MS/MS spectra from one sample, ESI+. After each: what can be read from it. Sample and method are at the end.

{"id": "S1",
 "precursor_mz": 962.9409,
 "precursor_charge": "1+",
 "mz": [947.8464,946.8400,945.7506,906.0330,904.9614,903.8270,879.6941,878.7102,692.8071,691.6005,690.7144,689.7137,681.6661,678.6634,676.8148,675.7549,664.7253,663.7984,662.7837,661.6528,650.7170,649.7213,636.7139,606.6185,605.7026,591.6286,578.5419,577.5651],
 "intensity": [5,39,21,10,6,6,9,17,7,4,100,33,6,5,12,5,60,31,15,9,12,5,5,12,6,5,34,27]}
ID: Ion formula probably C62H124NO5+. Eluted at 4505 s.

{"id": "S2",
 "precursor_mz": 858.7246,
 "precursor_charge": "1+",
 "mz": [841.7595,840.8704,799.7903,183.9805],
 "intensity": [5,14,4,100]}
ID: Ion formula probably C50H101NO7P+. This scan alone may not settle the call. Eluted at 4502 s.

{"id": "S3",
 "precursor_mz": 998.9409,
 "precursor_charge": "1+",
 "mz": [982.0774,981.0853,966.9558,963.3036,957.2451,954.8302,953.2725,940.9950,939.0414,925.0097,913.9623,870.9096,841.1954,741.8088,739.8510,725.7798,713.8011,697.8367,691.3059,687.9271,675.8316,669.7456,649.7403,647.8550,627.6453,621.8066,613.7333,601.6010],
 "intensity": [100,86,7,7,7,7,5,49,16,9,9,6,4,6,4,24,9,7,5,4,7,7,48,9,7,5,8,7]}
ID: Ion formula probably C65H124NO5+. This scan alone may not settle the call. Eluted at 4470 s.

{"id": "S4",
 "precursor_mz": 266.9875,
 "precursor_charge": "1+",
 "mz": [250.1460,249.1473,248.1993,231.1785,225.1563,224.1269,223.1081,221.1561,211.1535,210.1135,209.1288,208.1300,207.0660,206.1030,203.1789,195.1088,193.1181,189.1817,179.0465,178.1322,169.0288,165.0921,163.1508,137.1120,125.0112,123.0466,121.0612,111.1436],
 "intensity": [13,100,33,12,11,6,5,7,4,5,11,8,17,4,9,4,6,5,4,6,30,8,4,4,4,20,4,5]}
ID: Reads as inorganic or metal-containing ion. This scan alone may not settle the call. Eluted at 4508 s.

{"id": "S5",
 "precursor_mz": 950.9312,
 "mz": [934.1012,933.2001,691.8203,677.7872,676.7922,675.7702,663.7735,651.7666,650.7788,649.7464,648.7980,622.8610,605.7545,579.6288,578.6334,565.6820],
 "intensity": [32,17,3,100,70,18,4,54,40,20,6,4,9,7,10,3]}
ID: Ion formula probably C61H122NO5+. The selected precursor is its M+2 isotope peak. Eluted at 4485 s.

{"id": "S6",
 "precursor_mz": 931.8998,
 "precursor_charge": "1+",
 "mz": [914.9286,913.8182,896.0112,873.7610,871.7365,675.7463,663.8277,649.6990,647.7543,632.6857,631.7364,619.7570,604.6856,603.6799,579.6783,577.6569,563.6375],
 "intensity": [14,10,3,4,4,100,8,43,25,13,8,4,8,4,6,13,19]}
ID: Ion formula probably C61H119O5+. This scan alone may not settle the call. Some main peaks are unassigned, so the spectrum may be mixed. Eluted at 4491 s.

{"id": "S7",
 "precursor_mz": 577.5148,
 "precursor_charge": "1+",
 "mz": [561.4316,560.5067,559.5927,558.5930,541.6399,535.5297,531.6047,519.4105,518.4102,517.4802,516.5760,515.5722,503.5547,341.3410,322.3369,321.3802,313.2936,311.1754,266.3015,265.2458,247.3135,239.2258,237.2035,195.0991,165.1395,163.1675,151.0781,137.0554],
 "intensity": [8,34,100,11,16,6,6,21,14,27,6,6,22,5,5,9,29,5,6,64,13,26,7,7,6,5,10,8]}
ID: The ion is C37H69O4+. This scan alone may not settle the call. Eluted at 4500 s.

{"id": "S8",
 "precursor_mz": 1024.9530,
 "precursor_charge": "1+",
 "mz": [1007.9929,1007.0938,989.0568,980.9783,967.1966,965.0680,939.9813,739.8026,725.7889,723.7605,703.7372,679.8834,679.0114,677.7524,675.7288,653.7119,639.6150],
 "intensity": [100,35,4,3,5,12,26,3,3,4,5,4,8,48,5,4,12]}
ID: Ion formula probably C67H126NO5+. This scan alone may not settle the call. Eluted at 4475 s.

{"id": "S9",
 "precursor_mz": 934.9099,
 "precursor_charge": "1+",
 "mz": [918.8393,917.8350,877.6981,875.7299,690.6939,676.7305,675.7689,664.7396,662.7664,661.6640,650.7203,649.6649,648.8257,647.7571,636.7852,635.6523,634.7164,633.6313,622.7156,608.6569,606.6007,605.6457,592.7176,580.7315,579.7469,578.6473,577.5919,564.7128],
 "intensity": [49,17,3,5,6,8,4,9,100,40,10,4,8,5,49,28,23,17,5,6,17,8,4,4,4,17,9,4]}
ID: Ion formula probably C60H120NO5+. This scan alone may not settle the call. Eluted at 4467 s.

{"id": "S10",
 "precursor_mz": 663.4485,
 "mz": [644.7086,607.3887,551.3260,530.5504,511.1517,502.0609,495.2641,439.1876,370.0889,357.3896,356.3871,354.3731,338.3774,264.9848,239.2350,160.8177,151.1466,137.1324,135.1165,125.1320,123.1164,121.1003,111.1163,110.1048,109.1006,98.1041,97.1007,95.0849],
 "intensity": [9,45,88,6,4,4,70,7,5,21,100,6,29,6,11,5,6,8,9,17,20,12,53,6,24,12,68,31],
 "ion": ["","C38H56O4P+","C34H48O4P+","","","","C30H40O4P+","","","","","","","","","","C11H19+","C10H17+","C10H15+","C9H17+","C9H15+","C9H13+","C8H15+","","C8H13+","","C7H13+","C7H11+"]}
ID: Ion formula probably C42H64O4P+. Eluted at 4465 s.
Possible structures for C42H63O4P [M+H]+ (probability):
  0.21 Tris(2,4-di-tert-butylphenyl)phosphate, CC(C)(C)c1ccc(OP(=O)(Oc2ccc(C(C)(C)C)cc2C(C)(C)C)Oc2ccc(C(C)(C)C)cc2C(C)(C)C)c(C(C)(C)C)c1
  0.79 not listed

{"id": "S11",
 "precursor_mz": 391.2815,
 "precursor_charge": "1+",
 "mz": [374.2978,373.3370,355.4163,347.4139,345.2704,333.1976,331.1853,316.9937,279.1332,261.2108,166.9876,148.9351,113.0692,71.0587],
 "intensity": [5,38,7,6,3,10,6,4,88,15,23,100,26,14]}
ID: Ion formula probably C24H39O4+. This scan alone may not settle the call. Some main peaks are unassigned, so the spectrum may be mixed. Eluted at 4506 s.

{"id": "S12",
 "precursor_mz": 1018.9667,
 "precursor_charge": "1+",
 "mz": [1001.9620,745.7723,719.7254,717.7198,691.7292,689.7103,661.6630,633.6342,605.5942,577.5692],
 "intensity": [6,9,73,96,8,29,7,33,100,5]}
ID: Ion formula probably C65H128NO6+. Eluted at 4496 s.

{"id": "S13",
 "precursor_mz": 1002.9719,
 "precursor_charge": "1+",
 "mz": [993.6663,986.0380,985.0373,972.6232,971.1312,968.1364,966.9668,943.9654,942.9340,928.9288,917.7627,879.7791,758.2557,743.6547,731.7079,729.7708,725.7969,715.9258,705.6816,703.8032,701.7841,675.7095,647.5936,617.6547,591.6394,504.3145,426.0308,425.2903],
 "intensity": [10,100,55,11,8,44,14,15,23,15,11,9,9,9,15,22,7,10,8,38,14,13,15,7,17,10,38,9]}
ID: Ion formula probably C65H128NO5+. This scan alone may not settle the call. Eluted at 4511 s.

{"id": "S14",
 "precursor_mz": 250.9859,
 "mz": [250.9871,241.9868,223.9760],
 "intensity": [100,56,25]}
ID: Reads as inorganic or metal-containing ion. Eluted at 4508 s.

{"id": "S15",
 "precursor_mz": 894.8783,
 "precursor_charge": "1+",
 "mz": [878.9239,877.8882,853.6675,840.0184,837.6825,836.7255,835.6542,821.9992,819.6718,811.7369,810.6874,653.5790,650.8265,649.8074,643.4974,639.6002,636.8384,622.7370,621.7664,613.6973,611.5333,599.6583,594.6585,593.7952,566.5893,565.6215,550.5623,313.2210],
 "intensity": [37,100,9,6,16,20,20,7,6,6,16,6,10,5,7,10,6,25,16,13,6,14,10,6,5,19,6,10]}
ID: Ion formula probably C57H116NO5+. This scan alone may not settle the call. Eluted at 4460 s.

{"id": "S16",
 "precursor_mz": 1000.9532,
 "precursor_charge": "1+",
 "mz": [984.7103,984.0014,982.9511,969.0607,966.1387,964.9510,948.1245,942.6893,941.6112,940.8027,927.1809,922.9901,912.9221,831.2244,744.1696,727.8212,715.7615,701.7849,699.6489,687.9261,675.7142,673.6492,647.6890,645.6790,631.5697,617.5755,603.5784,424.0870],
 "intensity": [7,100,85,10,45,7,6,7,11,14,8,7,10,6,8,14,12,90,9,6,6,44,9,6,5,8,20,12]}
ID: Ion formula probably C65H126NO5+. Eluted at 4478 s.

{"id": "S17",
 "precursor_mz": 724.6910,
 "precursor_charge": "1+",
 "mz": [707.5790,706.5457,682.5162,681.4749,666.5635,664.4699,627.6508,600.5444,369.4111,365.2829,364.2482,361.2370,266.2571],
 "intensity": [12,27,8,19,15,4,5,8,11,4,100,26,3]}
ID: Ion formula probably C49H90NO2+. This scan alone may not settle the call. Some main peaks are unassigned, so the spectrum may be mixed. Eluted at 4504 s.

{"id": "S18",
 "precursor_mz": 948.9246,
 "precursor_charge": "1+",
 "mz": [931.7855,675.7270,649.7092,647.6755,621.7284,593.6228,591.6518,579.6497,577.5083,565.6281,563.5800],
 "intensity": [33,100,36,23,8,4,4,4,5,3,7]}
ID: Ion formula probably C61H122NO5+. Eluted at 4480 s.

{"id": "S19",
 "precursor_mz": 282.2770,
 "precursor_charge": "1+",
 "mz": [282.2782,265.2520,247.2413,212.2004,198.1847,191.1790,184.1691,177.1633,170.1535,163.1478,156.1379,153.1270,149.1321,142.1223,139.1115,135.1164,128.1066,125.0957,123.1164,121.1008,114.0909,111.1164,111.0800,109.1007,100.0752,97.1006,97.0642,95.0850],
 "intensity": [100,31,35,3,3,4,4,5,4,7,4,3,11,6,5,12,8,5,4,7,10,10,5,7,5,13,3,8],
 "ion": ["precursor","C18H33O+","C18H31+","C13H26NO+","C12H24NO+","","C11H22NO+","","C10H20NO+","","C9H18NO+","C10H17O+","C11H17+","C8H16NO+","C9H15O+","C10H15+","C7H14NO+","C8H13O+","C9H15+","C9H13+","C6H12NO+","C8H15+","C7H11O+","C8H13+","C5H10NO+","C7H13+","C6H9O+","C7H11+"]}
ID: A weak lead: FA 18:1 amide, C18H35NO, [M+H]+. Eluted at 4493 s.

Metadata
Source: Homo sapiens
Instrument: LTQ Orbitrap Velos
This injection: material: Calu-3 2B4 cells; time: 24 hours; method: lipidomics, positive mode; treatment: icMERS-CoV infection
Study: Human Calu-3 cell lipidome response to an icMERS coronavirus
